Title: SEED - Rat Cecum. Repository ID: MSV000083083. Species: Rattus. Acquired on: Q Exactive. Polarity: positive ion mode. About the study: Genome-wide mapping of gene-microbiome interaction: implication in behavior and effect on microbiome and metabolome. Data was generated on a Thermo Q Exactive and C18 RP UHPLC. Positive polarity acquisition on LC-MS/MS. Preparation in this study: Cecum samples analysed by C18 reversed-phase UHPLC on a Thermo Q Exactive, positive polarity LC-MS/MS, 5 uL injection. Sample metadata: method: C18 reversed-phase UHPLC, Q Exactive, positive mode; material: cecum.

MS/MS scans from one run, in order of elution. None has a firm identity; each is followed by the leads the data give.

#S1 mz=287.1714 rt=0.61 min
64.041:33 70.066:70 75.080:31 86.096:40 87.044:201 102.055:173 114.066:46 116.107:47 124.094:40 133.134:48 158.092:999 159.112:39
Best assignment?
Tentative composition C12H23N4O4+. This ion alone may not settle the call.
Peak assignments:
- 158.092: C6H12N3O2+
- 133.134: C6H17N2O+
- 116.107: C6H14NO+
- 114.066: C4H8N3O+
- 102.055: C4H8NO2+
- 87.044: C4H7O2+
- 86.096: C5H12N+
- 70.066: C4H8N+

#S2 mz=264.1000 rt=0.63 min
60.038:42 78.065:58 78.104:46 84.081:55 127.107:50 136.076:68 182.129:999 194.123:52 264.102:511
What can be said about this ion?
Small ions: 136.076 C8H10NO+, 84.081 C5H10N+. No confident formula. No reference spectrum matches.

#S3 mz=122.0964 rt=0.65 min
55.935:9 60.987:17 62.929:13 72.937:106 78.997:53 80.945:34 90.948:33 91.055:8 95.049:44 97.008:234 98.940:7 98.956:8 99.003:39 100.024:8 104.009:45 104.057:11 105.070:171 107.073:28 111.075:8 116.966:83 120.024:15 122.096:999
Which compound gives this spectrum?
Ion formula C8H12N+; adduct and structure open.

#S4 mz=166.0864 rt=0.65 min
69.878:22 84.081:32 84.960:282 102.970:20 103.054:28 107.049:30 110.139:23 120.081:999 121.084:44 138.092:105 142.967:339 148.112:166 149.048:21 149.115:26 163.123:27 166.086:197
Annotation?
Likely Phenylalanine, NC(Cc1ccccc1)C(=O)O (C9H11NO2, [M+H]+).
Chance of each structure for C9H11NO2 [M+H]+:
- Phenylalanine, NC(Cc1ccccc1)C(=O)O, p=0.78
- something else, p=0.22
Peak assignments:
- 166.086: precursor
- 138.092: C8H12NO+ (loss of CO)
- 120.081: C8H10N+ phenylalanine immonium

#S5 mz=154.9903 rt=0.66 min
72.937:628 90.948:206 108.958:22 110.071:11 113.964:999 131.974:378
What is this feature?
Reads as inorganic or metal-containing ion.

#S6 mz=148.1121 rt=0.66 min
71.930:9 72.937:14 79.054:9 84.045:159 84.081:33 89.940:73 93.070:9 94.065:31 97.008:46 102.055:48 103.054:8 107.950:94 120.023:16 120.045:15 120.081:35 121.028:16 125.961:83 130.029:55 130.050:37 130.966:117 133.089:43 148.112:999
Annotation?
Tentative composition C10H14N+. This ion alone may not settle the call.

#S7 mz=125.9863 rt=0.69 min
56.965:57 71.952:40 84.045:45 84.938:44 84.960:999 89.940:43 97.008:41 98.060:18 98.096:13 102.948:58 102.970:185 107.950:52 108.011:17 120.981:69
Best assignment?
Likely calcium adduct ion: CaC3H4NO2+.

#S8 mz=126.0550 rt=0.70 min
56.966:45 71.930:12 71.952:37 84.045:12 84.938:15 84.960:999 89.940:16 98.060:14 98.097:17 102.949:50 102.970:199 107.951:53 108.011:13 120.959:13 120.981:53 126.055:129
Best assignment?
Ion formula C6H8NO2+; adduct and structure open. This scan alone may not settle the call. Much of the strong signal is not assigned to this ion.

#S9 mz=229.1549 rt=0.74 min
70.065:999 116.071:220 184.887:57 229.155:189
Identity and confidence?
Tentative composition C11H21N2O3+.
Peak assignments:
- 229.155: precursor
- 116.071: C5H10NO2+
- 70.065: C4H8N+

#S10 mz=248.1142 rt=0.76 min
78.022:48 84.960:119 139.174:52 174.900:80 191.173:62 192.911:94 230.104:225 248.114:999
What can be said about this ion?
Tentative composition C11H14N5O2+. This scan alone may not settle the call.

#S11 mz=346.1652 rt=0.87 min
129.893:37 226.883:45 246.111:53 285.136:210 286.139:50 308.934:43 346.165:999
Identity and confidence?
Tentative composition C19H24NO5+. This scan alone may not settle the call.

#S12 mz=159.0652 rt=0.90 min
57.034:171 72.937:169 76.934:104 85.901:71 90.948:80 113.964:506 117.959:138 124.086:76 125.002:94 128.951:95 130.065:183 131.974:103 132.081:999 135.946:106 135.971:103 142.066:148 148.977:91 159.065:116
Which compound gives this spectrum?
Tentative composition C7H11O4+. The call may need more than this one scan.

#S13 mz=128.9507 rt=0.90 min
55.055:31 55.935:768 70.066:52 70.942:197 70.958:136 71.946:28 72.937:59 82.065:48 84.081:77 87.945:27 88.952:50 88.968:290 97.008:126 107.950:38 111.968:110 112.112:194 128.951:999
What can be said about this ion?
Reads as inorganic or metal-containing ion.

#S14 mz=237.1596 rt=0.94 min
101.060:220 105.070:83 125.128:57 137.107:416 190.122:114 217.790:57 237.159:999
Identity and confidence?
Tentative composition C13H21N2O2+.
Peak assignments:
- 237.159: precursor
- 190.122: C12H16NO+ (loss of CH5NO)
- 137.107: C8H13N2+
- 105.070: C8H9+
- 101.060: C5H9O2+

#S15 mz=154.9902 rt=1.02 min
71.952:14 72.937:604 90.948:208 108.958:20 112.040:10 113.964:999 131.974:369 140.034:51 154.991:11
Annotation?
Reads as inorganic or metal-containing ion.
